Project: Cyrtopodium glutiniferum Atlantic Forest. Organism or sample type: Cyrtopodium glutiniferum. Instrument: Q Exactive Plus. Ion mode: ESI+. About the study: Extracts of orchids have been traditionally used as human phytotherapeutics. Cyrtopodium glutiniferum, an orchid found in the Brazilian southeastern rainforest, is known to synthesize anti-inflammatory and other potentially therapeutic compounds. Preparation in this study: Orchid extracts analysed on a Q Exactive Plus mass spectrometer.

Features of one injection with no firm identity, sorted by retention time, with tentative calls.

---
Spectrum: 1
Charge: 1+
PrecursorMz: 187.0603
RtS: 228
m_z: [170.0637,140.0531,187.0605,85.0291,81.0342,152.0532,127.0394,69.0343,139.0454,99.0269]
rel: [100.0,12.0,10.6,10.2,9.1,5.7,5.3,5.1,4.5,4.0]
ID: Ion formula probably C8H11O5+. Some main peaks are unassigned, so the spectrum may be mixed.

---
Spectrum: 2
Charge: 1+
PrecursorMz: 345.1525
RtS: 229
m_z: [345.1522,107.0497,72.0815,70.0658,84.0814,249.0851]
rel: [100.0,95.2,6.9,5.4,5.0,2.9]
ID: Small ions: 107.0497 C7H7O+, 84.0814 C5H10N+, 72.0815 C4H10N+, 70.0658 C4H8N+.

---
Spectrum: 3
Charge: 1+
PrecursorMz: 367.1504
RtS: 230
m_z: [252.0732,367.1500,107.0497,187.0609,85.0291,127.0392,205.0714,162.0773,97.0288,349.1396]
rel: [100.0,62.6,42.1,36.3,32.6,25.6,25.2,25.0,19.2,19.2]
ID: C17H23N2O7+; most likely C17H22N2O7 as [M+H]+. No structure assigned. Estimated probability 0.78.
Fragment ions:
  85.0291: C4H5O2+
  97.0288: C5H5O2+
  107.0497: C7H7O+
  127.0392: C6H7O3+
  162.0773: C6H12NO4+
  187.0609: C8H11O5+ (loss of C9H12N2O2)
  205.0714: C8H13O6+ (loss of C9H10N2O)
  367.1500: C17H23N2O7+ (precursor)
